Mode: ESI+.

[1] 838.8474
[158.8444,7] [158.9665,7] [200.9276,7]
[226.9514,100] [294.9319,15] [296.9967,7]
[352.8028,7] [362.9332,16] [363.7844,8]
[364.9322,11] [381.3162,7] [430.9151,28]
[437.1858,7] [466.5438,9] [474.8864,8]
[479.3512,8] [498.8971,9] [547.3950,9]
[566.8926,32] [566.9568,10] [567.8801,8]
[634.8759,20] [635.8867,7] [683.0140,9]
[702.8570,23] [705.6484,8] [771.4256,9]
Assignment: Reads as salt cluster ion (C12H8O20F6Na11+). A better scan would help confirm this. Retention time: 11.5 min.

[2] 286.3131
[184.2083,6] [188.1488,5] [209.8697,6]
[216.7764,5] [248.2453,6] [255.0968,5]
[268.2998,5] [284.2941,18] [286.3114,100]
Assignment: Precursor loses H2O to 268.2998. Ion formula C18H40NO+; adduct and structure open. A better scan would help confirm this. Retention time: 9.2 min.

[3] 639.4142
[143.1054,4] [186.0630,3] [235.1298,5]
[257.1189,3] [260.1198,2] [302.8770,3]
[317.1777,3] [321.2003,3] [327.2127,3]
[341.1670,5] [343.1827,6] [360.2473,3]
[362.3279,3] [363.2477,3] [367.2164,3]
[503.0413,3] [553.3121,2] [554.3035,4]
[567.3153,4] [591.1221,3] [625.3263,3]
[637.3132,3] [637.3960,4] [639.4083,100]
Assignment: Best ion formula, uncertain: C33H60NaO10+. This ion alone may not settle the call. Retention time: 6.7 min.

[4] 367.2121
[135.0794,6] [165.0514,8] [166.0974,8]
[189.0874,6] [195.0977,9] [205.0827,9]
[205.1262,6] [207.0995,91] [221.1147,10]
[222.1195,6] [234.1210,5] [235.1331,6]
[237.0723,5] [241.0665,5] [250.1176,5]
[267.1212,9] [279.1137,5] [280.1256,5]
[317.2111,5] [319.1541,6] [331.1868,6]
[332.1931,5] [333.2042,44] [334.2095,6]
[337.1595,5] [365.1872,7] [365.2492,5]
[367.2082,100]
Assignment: Best ion formula, uncertain: C18H32NaO6+. A better scan would help confirm this. Retention time: 4.1 min.

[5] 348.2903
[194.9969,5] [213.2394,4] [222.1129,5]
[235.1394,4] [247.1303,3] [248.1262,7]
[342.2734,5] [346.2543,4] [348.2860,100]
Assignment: Best ion formula, uncertain: C22H38NO2+. Retention time: 7.3 min.

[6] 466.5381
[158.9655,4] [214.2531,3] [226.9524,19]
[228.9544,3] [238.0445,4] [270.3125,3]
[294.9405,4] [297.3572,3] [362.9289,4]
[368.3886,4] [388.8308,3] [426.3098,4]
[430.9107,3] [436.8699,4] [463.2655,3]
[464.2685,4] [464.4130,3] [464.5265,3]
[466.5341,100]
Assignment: Best ion formula, uncertain: C32H68N+. Possibly formed in the source. Retention time: 10.9 min.

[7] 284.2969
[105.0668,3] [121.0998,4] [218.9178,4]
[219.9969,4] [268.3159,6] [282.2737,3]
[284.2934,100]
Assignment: Best ion formula, uncertain: C18H38NO+. A better scan would help confirm this. Retention time: 10.7 min.

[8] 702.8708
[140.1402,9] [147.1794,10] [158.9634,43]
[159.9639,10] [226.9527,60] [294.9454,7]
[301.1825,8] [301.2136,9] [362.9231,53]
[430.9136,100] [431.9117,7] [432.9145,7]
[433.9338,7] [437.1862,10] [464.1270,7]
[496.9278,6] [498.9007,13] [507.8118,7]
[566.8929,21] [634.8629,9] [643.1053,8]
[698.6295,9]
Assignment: Reads as salt cluster ion (C10H6O16F6Na9+). Retention time: 11.1 min.

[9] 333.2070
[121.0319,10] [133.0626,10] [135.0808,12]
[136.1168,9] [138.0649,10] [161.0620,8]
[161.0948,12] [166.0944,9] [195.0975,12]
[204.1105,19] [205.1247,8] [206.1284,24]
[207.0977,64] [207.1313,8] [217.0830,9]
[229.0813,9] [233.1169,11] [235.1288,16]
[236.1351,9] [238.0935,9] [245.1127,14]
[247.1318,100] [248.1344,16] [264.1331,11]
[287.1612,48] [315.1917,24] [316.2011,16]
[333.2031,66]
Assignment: Main product ions: 315.1917 C20H27O3+, 287.1612 C18H23O3+, 247.1318 C15H19O3+. [M+H]+ of C20H28O4, probably Cannabichromanon, CCCCCc1cc(O)c2c(c1)OC(C)(C)C(CCC(C)=O)C2=O. Retention time: 5.8 min.
Chance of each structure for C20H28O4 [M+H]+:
0.71 Cannabichromanon, CCCCCc1cc(O)c2c(c1)OC(C)(C)C(CCC(C)=O)C2=O
0.29 none of these

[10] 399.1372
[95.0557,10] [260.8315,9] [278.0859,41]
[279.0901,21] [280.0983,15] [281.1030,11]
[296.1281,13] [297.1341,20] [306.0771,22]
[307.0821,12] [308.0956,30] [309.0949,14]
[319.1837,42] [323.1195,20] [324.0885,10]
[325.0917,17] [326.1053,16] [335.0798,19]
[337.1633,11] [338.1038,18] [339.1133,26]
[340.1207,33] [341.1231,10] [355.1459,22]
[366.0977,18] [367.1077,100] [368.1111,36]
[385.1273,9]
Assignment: Precursor loses CH4O to 367.1077, CO2 to 355.1459, C2H4O2 to 339.1133. Fragment formulas: 367.1077 C23H15N2O3+, 355.1459 C23H19N2O2+, 339.1133 C22H15N2O2+, 323.1195 C22H15N2O+, 306.0771 C18H12NO4+, 279.0901 C20H11N2+. Best ion formula, uncertain: C24H19N2O4+. Retention time: 5.1 min.
Chance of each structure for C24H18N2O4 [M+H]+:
0.44 COC(=O)C1=Cc2c([nH]c3ccccc23)C(C(=O)OC)=Cc2c1[nH]c1ccccc21
0.56 none of these

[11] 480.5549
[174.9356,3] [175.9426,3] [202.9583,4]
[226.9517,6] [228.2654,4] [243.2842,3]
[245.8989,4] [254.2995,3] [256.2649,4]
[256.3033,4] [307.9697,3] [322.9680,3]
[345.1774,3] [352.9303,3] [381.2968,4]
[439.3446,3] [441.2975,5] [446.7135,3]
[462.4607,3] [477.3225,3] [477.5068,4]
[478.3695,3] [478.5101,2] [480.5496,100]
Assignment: Best ion formula, uncertain: C33H70N+. A better scan would help confirm this. Retention time: 11.7 min.

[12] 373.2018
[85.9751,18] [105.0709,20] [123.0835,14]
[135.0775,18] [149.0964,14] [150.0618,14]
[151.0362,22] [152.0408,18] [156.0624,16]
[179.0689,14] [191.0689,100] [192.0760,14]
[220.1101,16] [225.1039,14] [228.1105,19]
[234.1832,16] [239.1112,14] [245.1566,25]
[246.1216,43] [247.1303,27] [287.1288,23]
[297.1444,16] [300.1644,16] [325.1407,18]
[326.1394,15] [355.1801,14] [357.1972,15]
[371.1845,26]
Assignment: Best ion formula, uncertain: C20H30NaO5+. A better scan would help confirm this. Retention time: 4.1 min.

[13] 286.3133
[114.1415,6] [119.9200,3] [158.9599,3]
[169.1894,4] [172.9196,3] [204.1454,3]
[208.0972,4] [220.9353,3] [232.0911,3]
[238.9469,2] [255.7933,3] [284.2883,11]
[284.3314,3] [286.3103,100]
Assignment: Best ion formula, uncertain: C18H40NO+. A better scan would help confirm this. Retention time: 8.7 min.

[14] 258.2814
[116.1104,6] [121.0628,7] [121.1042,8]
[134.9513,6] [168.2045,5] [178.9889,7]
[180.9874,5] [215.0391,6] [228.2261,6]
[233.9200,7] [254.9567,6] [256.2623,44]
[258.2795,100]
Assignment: Best ion formula, uncertain: C16H36NO+. A better scan would help confirm this. Retention time: 8.0 min.

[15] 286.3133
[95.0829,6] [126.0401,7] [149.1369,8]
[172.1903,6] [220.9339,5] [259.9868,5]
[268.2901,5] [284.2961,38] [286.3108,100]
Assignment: Ion formula C18H40NO+; adduct and structure open. A better scan would help confirm this. Retention time: 9.2 min.

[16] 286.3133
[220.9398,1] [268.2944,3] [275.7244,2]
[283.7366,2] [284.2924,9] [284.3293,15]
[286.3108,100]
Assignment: Best ion formula, uncertain: C18H40NO+. A better scan would help confirm this. Retention time: 7.6 min.

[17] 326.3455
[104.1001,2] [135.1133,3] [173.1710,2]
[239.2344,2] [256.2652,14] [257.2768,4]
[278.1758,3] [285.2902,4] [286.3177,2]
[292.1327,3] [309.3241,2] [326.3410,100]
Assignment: Best ion formula, uncertain: C21H44NO+. A better scan would help confirm this. Retention time: 9.9 min.

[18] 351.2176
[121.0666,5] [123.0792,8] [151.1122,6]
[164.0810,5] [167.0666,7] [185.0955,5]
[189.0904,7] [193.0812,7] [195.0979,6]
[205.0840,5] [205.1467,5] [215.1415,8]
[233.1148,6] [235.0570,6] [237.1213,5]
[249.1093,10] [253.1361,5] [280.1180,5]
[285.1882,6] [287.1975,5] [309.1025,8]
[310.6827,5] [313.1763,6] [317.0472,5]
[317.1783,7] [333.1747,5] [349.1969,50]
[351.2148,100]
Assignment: Best ion formula, uncertain: C20H31O5+. This ion alone may not settle the call. Retention time: 3.1 min.

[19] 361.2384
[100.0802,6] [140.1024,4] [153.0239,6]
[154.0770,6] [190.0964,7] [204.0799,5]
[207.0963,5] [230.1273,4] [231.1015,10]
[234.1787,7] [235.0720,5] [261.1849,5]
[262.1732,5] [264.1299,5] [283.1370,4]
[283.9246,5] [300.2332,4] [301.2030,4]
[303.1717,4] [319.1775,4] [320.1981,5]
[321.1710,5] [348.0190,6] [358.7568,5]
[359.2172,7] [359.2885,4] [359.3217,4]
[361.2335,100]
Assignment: Best ion formula, uncertain: C22H33O4+. This ion alone may not settle the call. Retention time: 6.5 min.

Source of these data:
Organism or sample type: Cyanobacteria
Mass spectrometer: maXis
Preparation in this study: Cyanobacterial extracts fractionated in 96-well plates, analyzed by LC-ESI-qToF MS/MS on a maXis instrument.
Method: LC-ESI-qToF MS/MS, maXis
Dataset: Cyanobacteria
